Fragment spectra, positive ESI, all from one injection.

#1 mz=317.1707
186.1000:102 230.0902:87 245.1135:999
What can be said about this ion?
Ion C14H25N2O6+, likely [M+H]+ of C14H24N2O6; structure open. Estimated probability 0.73. Observed at 76 s.
Fragment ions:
- 245.1135 C10H17N2O5+ loss of C4H8O

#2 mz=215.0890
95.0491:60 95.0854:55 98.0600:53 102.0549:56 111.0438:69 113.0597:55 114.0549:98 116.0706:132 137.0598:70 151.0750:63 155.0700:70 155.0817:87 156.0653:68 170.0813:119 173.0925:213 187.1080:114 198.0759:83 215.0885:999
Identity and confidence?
Small ions: 173.0925 C7H13N2O3+, 170.0813 C8H12NO3+, 156.0653 C7H10NO3+, 155.0817 C7H11N2O2+, 98.0600 C5H8NO+. Observed at 77 s.

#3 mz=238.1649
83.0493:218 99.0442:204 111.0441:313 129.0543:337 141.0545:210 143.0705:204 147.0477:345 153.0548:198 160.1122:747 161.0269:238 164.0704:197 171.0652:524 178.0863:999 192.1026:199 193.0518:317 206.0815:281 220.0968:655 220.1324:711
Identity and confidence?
Not annotated. Observed at 73 s.

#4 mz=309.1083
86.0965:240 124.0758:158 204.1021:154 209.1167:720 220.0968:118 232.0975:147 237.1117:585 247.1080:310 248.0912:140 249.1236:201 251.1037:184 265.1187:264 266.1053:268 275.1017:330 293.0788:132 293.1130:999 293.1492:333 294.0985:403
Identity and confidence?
Ion C14H17N2O6+, likely [M+H]+ of C14H16N2O6; structure open. A better scan would help confirm this. Estimated probability 0.77. Observed at 84 s.
Fragment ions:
- 265.1187 C13H17N2O4+ loss of CO2
- 251.1037 C12H15N2O4+ loss of C2H2O2
- 248.0912 C13H14NO4+ loss of CH3NO2
- 247.1080 C13H15N2O3+ loss of CH2O3
- 237.1117 C13H17O4+ loss of CN2O2
- 232.0975 C13H14NO3+ loss of CH3NO3
- 220.0968 C12H14NO3+ loss of C2H3NO3
- 209.1167 C12H17O3+ loss of C2N2O3
- 204.1021 C12H14NO2+
- 124.0758 C7H10NO+
- 86.0965 C5H12N+

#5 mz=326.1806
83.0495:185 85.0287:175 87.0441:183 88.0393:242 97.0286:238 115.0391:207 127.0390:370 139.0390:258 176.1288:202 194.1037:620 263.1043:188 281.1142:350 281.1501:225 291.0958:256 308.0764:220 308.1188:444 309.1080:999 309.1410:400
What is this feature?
Small ions: 115.0391 C5H7O3+, 97.0286 C5H5O2+, 88.0393 C3H6NO2+, 87.0441 C4H7O2+, 85.0287 C4H5O2+, 83.0495 C5H7O+. Observed at 89 s.

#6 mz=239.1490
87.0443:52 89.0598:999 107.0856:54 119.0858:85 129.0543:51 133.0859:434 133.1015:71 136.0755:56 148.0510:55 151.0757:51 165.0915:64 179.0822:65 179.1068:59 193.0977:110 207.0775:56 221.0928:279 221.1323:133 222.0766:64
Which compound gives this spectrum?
Tentative formulas, best first: C10H23O6+ (score 0.58, explains 51%). Top candidate: [M+H]+ of C10H22O6. If C10H23O6+: assigned ions: 151.0757 C9H11O2+, 133.0859 C6H13O3+, 129.0543 C6H9O3+, 119.0858 C9H11+, 107.0856 C8H11+, 89.0598 C4H9O2+, 87.0443 C4H7O2+. Observed at 69 s.

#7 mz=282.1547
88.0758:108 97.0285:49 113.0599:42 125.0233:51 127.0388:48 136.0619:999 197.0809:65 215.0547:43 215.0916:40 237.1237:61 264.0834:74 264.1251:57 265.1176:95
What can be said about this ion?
Ion formula C11H24NO7+; adduct and structure open. This ion alone may not settle the call. Observed at 67 s.

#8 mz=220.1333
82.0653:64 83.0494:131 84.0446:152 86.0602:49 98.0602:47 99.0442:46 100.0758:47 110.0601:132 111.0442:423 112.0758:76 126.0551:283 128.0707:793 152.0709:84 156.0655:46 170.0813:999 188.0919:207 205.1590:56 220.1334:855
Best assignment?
Ion C13H18NO2+, likely [M+H]+ of C13H17NO2; structure open. Estimated probability 0.79. Observed at 87 s.
Fragment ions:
- 220.1334 C13H18NO2+ precursor
- 152.0709 C8H10NO2+ loss of C5H8
- 128.0707 C6H10NO2+ loss of C7H8
- 126.0551 C6H8NO2+ loss of C7H10
- 112.0758 C6H10NO+
- 111.0442 C6H7O2+
- 110.0601 C6H8NO+
- 100.0758 C5H10NO+
- 99.0442 C5H7O2+
- 98.0602 C5H8NO+
- 86.0602 C4H8NO+
- 84.0446 C4H6NO+
- 83.0494 C5H7O+
- 82.0653 C5H8N+

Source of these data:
Source given for the study: Ocean Environmental Samples
Mass spectrometer: Q Exactive
Setting: ocean, CCE P2107 cruise
Method: Q Exactive
Study: 220420 CCEP2107JA EnvMetabOrbi
